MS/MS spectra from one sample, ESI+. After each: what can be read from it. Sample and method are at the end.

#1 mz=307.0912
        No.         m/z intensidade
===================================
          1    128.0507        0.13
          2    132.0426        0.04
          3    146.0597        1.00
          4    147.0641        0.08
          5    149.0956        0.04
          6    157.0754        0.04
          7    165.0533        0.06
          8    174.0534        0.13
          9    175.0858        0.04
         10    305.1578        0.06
Likely 2-oxindole-3-acetyl-aspartic acid, O=C(O)CC(NC(=O)CC1C(=O)Nc2ccccc21)C(=O)O (C14H14N2O6, [M+H]+). tR 1.9 min.
Assigned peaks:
  175.0858 C10H11N2O+
  174.0534 C10H8NO2+
  165.0533 C9H9O3+
  157.0754 C10H9N2+
  149.0956 C10H13O+
  146.0597 C9H8NO+
  128.0507 C9H6N+
Chance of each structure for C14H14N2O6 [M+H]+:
  2-oxindole-3-acetyl-aspartic acid, O=C(O)CC(NC(=O)CC1C(=O)Nc2ccccc21)C(=O)O 73%
  not listed 27%

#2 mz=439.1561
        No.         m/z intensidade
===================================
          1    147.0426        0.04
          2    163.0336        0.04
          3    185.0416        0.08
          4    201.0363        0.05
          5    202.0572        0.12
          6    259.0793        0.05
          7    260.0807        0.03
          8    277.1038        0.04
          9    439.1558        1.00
C19H28NaO10+; most likely C19H28O10 as [M+Na]+. No structure assigned. tR 2.2 min.
Assigned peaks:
  439.1558 C19H28NaO10+ precursor
  277.1038 C13H18NaO5+
  201.0363 C6H10NaO6+
  185.0416 C6H10NaO5+
  147.0426 C7H8NaO2+
Chance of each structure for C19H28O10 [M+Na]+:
  COc1cc(C=CCO)ccc1OC(CO)COC1OC(CO)C(O)C(O)C1O 41%
  not listed 59%

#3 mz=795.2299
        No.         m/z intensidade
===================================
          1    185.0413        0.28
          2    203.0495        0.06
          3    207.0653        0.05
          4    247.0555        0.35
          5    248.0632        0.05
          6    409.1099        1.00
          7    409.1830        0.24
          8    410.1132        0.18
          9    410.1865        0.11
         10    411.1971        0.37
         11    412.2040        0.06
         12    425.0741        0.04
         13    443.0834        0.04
Tentative composition C34H44NaO20+. tR 2.3 min.
Assigned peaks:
  443.0834 C18H19O13+
  207.0653 C11H11O4+
  185.0413 C6H10NaO5+

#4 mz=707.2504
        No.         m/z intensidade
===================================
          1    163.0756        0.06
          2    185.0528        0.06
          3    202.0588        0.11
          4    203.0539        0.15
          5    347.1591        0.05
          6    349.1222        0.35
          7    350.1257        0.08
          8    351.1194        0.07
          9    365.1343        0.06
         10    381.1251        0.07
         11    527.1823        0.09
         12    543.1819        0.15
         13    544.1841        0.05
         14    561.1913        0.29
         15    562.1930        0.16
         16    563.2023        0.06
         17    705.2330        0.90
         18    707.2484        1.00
C32H44NaO16+; most likely C32H44O16 as [M+Na]+. No structure assigned. tR 2.5 min.
Assigned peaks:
  707.2484 C32H44NaO16+ precursor
  561.1913 C26H34NaO12+
  543.1819 C26H32NaO11+
  347.1591 C21H24NaO3+
  163.0756 C10H11O2+

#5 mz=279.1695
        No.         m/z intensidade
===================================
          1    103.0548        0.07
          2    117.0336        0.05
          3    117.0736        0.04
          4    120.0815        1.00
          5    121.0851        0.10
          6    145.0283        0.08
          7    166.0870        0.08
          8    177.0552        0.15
Tentatively 2-[[(2S)-2-amino-3-phenylpropanoyl]amino]hexanoic acid, CCCCC(NC(=O)C(N)Cc1ccccc1)C(=O)O or a related isomer (C15H22N2O3, [M+H]+). Likely class: Carboxylic acids and derivatives. tR 2.5 min.
Assigned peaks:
  177.0552 C10H9O3+
  166.0870 C9H12NO2+
  145.0283 C9H5O2+
  120.0815 C8H10N+
  117.0336 C8H5O+
  103.0548 C8H7+

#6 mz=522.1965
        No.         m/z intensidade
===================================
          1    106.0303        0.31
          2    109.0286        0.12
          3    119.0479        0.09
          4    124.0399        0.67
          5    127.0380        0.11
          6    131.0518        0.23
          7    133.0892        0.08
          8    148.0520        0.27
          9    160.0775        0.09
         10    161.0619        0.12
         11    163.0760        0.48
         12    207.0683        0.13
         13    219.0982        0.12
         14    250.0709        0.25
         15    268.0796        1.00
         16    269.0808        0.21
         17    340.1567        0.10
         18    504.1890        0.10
Tentative composition C25H32NO11+. tR 2.6 min.
Assigned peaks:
  504.1890 C25H30NO10+ (H2O lost)
  340.1567 C20H22NO4+
  268.0796 C12H14NO6+
  250.0709 C12H12NO5+
  163.0760 C10H11O2+
  127.0380 C6H7O3+
  124.0399 C6H6NO2+
  119.0479 C8H7O+
  109.0286 C6H5O2+

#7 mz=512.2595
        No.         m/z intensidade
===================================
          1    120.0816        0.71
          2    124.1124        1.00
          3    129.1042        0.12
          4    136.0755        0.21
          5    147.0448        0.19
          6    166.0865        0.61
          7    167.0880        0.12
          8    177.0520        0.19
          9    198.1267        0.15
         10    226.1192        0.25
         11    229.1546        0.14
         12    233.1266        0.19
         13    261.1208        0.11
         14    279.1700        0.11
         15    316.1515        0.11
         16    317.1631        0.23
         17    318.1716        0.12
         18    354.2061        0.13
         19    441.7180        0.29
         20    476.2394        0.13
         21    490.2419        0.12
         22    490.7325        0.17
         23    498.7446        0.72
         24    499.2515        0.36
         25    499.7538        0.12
Precursor loses 2 H2O to 476.2394. By mass alone: 124.1124 C8H14N+, 120.0816 C8H10N+. tR 2.8 min.

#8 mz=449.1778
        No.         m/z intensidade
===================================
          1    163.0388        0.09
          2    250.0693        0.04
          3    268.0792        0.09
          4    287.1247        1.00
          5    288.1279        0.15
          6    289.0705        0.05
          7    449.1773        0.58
Tentative composition C21H30NaO9+. tR 2.8 min.
Assigned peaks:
  449.1773 C21H30NaO9+ precursor
  289.0705 C13H14NaO6+
  287.1247 C15H20NaO4+
  163.0388 C9H7O3+

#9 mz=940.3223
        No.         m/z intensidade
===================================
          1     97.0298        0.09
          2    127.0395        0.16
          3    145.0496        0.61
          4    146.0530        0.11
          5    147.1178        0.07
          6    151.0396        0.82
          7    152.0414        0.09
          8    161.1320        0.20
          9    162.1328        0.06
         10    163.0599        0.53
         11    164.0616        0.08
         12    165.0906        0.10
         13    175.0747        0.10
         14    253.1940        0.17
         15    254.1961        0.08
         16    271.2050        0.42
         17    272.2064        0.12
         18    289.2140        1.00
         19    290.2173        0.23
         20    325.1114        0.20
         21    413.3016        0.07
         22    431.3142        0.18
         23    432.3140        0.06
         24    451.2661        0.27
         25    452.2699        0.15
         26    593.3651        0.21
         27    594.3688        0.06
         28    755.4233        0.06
No confident match or formula. tR 3.1 min.

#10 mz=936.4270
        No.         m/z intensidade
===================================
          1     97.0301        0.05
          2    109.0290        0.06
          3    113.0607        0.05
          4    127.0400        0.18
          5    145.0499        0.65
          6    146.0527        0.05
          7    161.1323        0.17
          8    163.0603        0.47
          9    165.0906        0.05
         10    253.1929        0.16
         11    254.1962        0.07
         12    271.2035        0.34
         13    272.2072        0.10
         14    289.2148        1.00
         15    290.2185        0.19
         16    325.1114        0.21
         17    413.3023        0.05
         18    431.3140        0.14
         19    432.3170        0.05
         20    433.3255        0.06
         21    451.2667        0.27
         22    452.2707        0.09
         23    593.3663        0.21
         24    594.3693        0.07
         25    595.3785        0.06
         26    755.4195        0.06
By mass alone: 113.0607 C6H9O2+. tR 3.1 min.

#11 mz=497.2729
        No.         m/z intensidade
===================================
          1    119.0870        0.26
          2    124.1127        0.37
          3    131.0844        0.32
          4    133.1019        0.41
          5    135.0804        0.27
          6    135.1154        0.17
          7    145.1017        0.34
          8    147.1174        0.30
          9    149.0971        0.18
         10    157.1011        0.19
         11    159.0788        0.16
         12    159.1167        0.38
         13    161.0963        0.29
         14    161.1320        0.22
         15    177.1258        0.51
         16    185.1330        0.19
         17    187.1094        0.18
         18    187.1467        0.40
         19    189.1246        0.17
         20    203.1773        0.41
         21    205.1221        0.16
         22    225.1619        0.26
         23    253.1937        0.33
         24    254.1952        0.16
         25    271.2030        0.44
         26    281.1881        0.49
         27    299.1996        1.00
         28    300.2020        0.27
Tentative composition C26H41O9+. tR 3.3 min.
Assigned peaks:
  299.1996 C20H27O2+
  253.1937 C19H25+
  225.1619 C17H21+
  205.1221 C13H17O2+
  187.1467 C14H19+
  185.1330 C14H17+
  177.1258 C12H17O+
  161.0963 C11H13O+
  159.1167 C12H15+
  157.1011 C12H13+
  149.0971 C10H13O+
  145.1017 C11H13+
  135.0804 C9H11O+
  133.1019 C10H13+
  131.0844 C10H11+

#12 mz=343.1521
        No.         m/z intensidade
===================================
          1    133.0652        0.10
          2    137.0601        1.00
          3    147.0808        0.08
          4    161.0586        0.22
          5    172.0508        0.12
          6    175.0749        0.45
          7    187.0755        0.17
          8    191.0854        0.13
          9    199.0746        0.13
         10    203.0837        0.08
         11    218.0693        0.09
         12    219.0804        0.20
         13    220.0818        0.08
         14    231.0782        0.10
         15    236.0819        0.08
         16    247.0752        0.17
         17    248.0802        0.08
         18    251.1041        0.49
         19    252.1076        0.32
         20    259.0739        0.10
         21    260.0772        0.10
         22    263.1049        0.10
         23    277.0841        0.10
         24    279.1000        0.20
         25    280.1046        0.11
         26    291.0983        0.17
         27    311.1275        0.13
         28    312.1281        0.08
Precursor loses CH4O to 311.1275. tR 3.4 min.

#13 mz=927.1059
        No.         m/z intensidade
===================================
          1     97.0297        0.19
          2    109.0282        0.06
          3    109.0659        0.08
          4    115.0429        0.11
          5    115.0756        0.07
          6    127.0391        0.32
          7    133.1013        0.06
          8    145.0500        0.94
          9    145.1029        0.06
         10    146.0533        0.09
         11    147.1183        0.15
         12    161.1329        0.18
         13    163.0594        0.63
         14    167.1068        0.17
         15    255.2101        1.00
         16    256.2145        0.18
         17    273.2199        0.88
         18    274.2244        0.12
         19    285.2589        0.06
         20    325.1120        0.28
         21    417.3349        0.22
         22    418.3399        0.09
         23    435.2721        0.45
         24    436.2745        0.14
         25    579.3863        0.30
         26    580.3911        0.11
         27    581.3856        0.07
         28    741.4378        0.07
Tentative composition C40H31O26+. tR 3.4 min.

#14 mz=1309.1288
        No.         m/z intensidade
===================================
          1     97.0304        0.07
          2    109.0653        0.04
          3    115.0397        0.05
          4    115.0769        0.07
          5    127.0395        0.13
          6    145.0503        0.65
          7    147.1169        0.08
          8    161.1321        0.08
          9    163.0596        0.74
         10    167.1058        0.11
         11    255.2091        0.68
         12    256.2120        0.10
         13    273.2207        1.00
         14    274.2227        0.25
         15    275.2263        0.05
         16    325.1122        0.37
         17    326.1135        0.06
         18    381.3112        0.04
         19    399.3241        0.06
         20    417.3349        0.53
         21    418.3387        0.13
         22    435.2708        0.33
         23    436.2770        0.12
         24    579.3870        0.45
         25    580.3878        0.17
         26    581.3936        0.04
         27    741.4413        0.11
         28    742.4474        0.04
Unknown. tR 3.5 min.

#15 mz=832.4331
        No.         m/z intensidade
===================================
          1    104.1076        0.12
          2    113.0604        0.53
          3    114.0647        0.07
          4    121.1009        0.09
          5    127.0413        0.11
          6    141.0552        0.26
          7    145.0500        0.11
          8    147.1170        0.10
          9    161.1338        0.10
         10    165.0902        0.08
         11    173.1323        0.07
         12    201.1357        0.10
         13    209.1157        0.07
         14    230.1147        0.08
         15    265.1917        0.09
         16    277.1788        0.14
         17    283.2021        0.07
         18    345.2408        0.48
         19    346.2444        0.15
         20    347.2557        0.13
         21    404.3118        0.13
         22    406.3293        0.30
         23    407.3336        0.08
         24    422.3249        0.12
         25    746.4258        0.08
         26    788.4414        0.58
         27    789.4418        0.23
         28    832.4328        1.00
Precursor loses CO2 to 788.4414. By mass alone: 173.1323 C13H17+, 121.1009 C9H13+, 113.0604 C6H9O2+, 104.1076 C5H14NO+. tR 3.6 min.

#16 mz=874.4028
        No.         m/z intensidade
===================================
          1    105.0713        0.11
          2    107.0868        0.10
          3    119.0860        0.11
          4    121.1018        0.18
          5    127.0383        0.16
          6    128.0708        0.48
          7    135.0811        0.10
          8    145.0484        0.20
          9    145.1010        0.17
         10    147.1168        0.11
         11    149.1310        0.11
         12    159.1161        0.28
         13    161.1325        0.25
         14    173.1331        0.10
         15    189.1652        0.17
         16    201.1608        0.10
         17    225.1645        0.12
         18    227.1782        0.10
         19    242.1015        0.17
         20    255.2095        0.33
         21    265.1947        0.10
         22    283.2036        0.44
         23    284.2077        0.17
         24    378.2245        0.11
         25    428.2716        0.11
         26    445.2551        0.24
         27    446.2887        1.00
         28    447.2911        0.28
By mass alone: 173.1331 C13H17+, 145.1010 C11H13+, 135.0811 C9H11O+, 121.1018 C9H13+, 119.0860 C9H11+, 107.0868 C8H11+. tR 3.6 min.

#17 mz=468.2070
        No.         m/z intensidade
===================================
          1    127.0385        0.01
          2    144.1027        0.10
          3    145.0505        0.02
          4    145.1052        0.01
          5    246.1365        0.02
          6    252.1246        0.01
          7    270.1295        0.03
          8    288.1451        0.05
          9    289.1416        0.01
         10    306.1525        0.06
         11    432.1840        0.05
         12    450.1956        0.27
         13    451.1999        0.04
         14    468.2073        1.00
Tentative composition C19H34NO12+. tR 3.7 min.
Assigned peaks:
  468.2073 C19H34NO12+ precursor
  450.1956 C19H32NO11+ (H2O lost)
  432.1840 C19H30NO10+ (2 H2O lost)
  306.1525 C13H24NO7+
  289.1416 C17H21O4+
  288.1451 C13H22NO6+
  252.1246 C13H18NO4+
  145.0505 C6H9O4+
  144.1027 C7H14NO2+
  127.0385 C6H7O3+

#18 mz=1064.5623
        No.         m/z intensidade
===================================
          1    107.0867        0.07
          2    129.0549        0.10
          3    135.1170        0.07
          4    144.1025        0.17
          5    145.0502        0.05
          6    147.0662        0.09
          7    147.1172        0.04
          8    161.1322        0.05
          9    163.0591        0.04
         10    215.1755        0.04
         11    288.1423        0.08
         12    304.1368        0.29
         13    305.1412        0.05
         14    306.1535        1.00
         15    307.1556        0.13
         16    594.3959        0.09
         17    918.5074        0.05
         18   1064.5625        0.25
By mass alone: 144.1025 C7H14NO2+, 135.1170 C10H15+, 107.0867 C8H11+. tR 3.7 min.

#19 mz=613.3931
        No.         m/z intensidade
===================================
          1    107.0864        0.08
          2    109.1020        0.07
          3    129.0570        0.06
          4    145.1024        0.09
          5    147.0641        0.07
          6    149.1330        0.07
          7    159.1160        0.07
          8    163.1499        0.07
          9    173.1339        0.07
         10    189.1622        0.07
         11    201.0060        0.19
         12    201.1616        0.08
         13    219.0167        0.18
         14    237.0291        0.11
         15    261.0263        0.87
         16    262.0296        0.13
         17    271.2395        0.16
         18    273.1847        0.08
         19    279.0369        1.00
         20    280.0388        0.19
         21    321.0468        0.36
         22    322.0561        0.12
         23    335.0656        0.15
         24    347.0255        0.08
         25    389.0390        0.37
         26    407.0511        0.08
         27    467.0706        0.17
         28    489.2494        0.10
By mass alone: 149.1330 C11H17+, 145.1024 C11H13+, 109.1020 C8H13+, 107.0864 C8H11+. tR 3.7 min.

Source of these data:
Species: Capsicum annuum
Instrument: maXis
Material: fruit
Method: maXis QTOF, C18, positive mode
Data set: 3D Nightshade MaXis
Keywords: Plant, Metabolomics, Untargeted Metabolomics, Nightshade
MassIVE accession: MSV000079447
